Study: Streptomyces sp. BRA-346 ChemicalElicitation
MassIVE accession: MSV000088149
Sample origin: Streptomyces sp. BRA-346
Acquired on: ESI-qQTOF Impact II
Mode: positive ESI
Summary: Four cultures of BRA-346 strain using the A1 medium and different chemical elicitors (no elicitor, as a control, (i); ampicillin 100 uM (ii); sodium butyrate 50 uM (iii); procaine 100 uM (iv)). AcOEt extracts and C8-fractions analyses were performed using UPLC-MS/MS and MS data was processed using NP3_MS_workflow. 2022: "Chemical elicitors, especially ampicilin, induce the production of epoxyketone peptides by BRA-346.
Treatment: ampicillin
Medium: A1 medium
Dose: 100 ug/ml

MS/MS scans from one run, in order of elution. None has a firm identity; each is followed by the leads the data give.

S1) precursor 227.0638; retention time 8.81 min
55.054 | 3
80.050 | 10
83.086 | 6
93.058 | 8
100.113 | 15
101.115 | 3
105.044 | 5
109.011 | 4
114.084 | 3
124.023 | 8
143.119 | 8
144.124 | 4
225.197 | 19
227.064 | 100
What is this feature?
Small ions: 55.054 C4H7+. Formula: undetermined. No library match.

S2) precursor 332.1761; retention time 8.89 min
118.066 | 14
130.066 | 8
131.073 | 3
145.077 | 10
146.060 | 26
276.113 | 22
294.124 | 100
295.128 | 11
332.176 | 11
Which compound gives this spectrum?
Neutral losses: C4H8 to 276.113. Small ions: 145.077 C9H9N2+, 130.066 C9H8N+, 118.066 C8H8N+. Formula: undetermined. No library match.

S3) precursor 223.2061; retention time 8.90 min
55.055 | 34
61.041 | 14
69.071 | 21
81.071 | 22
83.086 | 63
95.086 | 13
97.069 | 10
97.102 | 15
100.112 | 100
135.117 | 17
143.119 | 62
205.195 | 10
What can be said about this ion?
The ion is C15H27O+. Much of the strong signal is not assigned to this ion.

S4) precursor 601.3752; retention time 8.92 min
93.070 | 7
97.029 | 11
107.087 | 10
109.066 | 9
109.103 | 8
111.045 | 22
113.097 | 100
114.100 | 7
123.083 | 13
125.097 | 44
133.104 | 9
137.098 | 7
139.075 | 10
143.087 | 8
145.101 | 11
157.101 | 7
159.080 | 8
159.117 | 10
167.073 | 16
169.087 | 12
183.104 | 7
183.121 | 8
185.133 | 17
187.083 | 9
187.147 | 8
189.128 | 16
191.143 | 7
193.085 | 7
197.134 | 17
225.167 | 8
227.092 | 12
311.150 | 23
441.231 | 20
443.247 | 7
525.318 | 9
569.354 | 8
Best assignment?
Tentative composition C35H53O8+.
Peak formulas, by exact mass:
93.070 C7H9+
97.029 C5H5O2+
109.066 C7H9O+
109.103 C8H13+
111.045 C6H7O2+
113.097 C7H13O+
125.097 C8H13O+
137.098 C9H13O+
143.087 C11H11+
145.101 C11H13+
157.101 C12H13+
159.117 C12H15+
169.087 C9H13O3+
185.133 C14H17+
189.128 C13H17O+
191.143 C13H19O+
197.134 C15H17+
227.092 C11H15O5+
311.150 C16H23O6+
441.231 C26H33O6+
443.247 C26H35O6+
Possible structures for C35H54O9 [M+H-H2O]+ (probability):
CCC(=O)OC1C(O)CC2C(=CCC3C2(C)C(=O)CC2(C)C(C(C)(O)C(=O)CCC(C)(C)OC(C)=O)C(O)CC32C)C1(C)C (8%)
CCC(=O)OC1CC2C(=CCC3C2(C)C(=O)CC2(C)C(C(C)(O)C(=O)CCC(C)(C)OC(C)=O)C(O)CC32C)C(C)(C)C1O (5%)
not listed (87%)

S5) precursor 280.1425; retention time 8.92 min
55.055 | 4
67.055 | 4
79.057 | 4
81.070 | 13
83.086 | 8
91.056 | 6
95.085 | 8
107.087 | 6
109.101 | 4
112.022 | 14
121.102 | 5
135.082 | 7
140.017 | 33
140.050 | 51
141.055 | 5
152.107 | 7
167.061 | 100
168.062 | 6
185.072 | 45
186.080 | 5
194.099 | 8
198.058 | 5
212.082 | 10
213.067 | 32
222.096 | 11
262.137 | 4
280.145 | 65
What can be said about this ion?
Small ions: 135.082 C9H11O+, 107.087 C8H11+, 95.085 C7H11+, 83.086 C6H11+, 81.070 C6H9+. Formula: undetermined. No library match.

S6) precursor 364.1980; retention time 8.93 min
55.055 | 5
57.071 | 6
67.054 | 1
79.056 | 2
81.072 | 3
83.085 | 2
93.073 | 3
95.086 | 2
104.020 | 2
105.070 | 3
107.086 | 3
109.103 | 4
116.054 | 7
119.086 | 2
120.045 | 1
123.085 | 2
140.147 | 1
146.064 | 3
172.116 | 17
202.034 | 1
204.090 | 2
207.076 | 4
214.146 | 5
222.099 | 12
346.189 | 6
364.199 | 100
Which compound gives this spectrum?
Neutral losses: H2O to 346.189. Small ions: 119.086 C9H11+, 107.086 C8H11+, 105.070 C8H9+, 95.086 C7H11+, 83.085 C6H11+, 67.054 C5H7+, 57.071 C4H9+, 55.055 C4H7+. Formula: undetermined. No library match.

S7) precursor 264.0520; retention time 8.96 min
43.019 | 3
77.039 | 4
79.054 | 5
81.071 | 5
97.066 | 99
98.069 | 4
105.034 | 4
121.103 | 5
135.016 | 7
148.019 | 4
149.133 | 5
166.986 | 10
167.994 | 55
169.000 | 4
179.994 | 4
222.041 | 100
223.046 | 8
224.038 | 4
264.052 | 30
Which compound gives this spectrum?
Ion C13H14NOS2+, likely [M+H]+ of C13H13NOS2; structure open. Likely class: Benzothiazoles.
Peak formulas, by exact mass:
79.054 C6H7+
81.071 C6H9+
97.066 C6H9O+
167.994 C7H6NS2+
179.994 C8H6NS2+
222.041 C11H12NS2+
264.052 C13H14NOS2+ precursor

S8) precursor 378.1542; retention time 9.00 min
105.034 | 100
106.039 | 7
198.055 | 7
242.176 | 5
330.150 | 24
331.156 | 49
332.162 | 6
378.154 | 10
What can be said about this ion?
Likely metal adduct ion.

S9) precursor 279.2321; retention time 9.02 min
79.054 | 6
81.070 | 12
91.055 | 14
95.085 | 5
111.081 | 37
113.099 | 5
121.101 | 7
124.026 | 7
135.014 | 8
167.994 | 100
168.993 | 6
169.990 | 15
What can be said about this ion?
The ion is C18H31O2+. This ion alone may not settle the call. Much of the strong signal is not assigned to this ion.

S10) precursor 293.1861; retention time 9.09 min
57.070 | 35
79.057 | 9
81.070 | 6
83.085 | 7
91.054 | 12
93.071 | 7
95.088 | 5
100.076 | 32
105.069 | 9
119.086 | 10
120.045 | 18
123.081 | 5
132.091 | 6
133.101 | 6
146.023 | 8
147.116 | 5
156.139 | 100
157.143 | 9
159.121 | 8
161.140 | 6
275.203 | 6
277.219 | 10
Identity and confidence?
Ion C16H25N2O3+, likely [M+H]+ of C16H24N2O3; structure open.
Peak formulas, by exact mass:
57.070 C4H9+
81.070 C6H9+
83.085 C6H11+
91.054 C7H7+
93.071 C7H9+
100.076 C5H10NO+
119.086 C9H11+
120.045 C7H6NO+
123.081 C8H11O+
133.101 C10H13+
156.139 C9H18NO+

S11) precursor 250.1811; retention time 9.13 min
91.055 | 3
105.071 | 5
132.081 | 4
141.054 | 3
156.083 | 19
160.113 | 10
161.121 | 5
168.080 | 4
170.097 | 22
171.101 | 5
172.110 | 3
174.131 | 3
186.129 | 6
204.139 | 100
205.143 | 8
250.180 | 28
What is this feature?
Ion C15H24NO2+, likely [M+H]+ of C15H23NO2; structure open.
Peak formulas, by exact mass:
105.071 C8H9+
132.081 C9H10N+
160.113 C11H14N+
170.097 C12H12N+
186.129 C13H16N+
204.139 C13H18NO+
250.180 C15H24NO2+ precursor

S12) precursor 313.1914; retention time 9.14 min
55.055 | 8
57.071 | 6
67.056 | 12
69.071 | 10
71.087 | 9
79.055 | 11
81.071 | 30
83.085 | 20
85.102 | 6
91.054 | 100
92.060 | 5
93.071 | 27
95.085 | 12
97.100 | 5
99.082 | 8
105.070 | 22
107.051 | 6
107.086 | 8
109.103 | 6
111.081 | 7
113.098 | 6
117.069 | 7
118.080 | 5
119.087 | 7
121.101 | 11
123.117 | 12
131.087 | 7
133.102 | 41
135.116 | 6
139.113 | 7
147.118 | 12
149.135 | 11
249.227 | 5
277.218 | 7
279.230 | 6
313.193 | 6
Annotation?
Small ions: 133.102 C10H13+, 123.117 C9H15+, 121.101 C9H13+, 107.086 C8H11+, 107.051 C7H7O+, 105.070 C8H9+, 95.085 C7H11+, 93.071 C7H9+, 91.054 C7H7+, 83.085 C6H11+, 81.071 C6H9+, 79.055 C6H7+, 69.071 C5H9+, 57.071 C4H9+, 55.055 C4H7+. Formula: undetermined. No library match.

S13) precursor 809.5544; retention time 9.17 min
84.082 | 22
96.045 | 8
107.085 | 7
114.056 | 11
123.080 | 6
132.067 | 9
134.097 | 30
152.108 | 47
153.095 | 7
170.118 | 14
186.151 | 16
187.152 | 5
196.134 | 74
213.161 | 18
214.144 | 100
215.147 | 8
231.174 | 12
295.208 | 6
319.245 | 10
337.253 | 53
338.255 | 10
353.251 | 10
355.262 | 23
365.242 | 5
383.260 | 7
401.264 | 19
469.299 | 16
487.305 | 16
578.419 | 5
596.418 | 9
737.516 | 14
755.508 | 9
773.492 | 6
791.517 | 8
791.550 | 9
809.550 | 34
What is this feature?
Small ions: 152.108 C9H14NO+, 134.097 C9H12N+, 114.056 C5H8NO2+, 96.045 C5H6NO+, 84.082 C5H10N+. Formula: undetermined. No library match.

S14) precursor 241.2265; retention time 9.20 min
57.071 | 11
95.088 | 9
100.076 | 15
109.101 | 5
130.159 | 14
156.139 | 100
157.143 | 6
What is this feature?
Small ions: 156.139 C9H18NO+, 57.071 C4H9+. Ranked ion formulas (unconfirmed): C14H29N2O+ (68% of fragment height). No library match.

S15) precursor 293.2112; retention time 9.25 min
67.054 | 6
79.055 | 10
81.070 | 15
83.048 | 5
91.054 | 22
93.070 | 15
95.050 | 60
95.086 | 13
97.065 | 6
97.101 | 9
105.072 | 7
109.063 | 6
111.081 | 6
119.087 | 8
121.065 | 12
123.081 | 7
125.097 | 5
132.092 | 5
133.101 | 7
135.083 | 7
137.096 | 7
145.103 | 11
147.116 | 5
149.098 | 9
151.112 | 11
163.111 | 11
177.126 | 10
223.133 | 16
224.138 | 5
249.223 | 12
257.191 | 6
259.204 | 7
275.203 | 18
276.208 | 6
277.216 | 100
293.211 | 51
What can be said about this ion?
Tentative composition C18H29O3+.
Peak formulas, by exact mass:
67.054 C5H7+
79.055 C6H7+
81.070 C6H9+
91.054 C7H7+
93.070 C7H9+
95.050 C6H7O+
95.086 C7H11+
97.065 C6H9O+
97.101 C7H13+
111.081 C7H11O+
119.087 C9H11+
121.065 C8H9O+
123.081 C8H11O+
125.097 C8H13O+
133.101 C10H13+
137.096 C9H13O+
145.103 C11H13+
151.112 C10H15O+
223.133 C13H19O3+
249.223 C17H29O+
257.191 C18H25O+
275.203 C18H27O2+
293.211 C18H29O3+ precursor

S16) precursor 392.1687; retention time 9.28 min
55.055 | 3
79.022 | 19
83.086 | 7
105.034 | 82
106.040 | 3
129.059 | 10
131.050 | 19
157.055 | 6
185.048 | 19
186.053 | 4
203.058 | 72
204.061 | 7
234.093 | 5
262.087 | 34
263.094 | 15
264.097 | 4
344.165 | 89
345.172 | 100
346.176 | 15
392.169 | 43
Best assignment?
Neutral losses: CH4S to 344.165. Small ions: 83.086 C6H11+. Formula: undetermined. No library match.
